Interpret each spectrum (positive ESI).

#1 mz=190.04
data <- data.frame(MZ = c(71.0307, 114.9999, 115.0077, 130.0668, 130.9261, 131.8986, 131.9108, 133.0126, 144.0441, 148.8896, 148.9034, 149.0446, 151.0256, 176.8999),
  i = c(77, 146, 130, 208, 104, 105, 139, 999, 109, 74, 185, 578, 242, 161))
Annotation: Reads as inorganic or metal-containing ion. A better scan would help confirm this. Confidence 0.78. Observed at 7.4 min.

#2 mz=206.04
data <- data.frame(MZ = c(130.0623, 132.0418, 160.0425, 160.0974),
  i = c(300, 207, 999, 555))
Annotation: Reads as inorganic or metal-containing ion. A better scan would help confirm this. Confidence 0.78. Observed at 7.4 min.

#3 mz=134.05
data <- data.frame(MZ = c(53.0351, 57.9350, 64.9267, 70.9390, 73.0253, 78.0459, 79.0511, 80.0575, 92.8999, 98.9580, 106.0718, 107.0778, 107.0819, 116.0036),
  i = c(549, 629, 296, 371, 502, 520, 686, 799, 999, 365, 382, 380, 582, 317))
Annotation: Reads as inorganic or metal-containing ion. A better scan would help confirm this. Confidence 0.78. Observed at 7.4 min.

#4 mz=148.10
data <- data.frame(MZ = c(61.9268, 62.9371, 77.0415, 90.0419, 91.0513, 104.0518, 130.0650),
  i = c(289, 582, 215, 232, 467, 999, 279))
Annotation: Reads as inorganic or metal-containing ion. A better scan would help confirm this. Confidence 0.78. Observed at 7.4 min.

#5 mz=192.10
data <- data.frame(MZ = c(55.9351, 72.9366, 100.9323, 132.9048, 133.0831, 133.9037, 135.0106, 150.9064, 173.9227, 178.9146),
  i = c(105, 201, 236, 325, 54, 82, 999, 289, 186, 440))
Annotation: Reads as inorganic or metal-containing ion. A better scan would help confirm this. Confidence 0.78. Observed at 7.4 min.

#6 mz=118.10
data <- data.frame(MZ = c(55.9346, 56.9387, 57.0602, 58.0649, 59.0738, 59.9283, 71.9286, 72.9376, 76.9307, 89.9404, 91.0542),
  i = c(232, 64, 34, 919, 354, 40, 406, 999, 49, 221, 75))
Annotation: No confident match or formula. Observed at 7.4 min.

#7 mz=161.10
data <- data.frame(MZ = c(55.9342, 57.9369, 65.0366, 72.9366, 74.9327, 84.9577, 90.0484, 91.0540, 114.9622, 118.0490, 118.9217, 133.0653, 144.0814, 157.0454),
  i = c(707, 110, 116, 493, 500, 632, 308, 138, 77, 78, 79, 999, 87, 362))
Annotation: Reads as inorganic or metal-containing ion. A better scan would help confirm this. Confidence 0.78. Observed at 7.4 min.

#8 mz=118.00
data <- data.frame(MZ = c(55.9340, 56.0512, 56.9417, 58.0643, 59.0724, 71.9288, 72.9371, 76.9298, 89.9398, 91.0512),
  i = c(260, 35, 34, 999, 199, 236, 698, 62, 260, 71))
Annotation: Reads as inorganic or metal-containing ion. Confidence 0.80. Observed at 7.5 min.

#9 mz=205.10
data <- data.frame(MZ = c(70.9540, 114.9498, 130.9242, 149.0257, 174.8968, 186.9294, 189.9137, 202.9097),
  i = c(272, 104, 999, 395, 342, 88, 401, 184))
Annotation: Reads as inorganic or metal-containing ion. A better scan would help confirm this. Confidence 0.78. Observed at 7.5 min.

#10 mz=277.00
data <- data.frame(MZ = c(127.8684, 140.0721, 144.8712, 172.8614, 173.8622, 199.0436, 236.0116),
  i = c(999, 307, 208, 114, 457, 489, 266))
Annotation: Reads as inorganic or metal-containing ion. A better scan would help confirm this. Confidence 0.78. Observed at 7.5 min.

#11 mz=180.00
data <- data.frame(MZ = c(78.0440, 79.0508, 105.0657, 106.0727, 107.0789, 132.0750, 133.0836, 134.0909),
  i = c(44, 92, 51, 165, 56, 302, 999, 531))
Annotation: Reads as inorganic or metal-containing ion. A better scan would help confirm this. Confidence 0.78. Observed at 7.5 min.

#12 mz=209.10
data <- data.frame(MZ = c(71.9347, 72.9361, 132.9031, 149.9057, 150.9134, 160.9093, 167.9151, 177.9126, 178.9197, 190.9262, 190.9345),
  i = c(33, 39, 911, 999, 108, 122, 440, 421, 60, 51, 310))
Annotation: Reads as inorganic or metal-containing ion. Confidence 0.80. Observed at 7.5 min.

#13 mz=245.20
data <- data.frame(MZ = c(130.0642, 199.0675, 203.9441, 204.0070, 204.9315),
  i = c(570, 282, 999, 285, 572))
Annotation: Reads as inorganic or metal-containing ion. A better scan would help confirm this. Confidence 0.78. Observed at 7.5 min.

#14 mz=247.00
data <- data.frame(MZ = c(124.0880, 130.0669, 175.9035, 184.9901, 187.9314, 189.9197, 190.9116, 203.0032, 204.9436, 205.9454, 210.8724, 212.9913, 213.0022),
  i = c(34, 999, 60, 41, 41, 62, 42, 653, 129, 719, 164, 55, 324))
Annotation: Reads as inorganic or metal-containing ion. A better scan would help confirm this. Confidence 0.78. Observed at 7.5 min.

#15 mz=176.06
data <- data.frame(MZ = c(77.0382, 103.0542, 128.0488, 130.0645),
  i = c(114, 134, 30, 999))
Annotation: Reads as inorganic or metal-containing ion. A better scan would help confirm this. Confidence 0.78. Observed at 7.5 min.

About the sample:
Acquired on: ABI Sciex 5600 TripleTOF
Preparation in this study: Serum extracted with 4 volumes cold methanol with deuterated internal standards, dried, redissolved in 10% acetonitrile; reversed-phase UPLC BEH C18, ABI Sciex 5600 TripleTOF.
This injection: run type: standard; chromatography: Reversed phase; ACQUITY UPLC BEH C18 (100 x 2.1mm,1.7um); material: Blood (serum)
Dataset: Six tryptophan metabolites in mouse serum
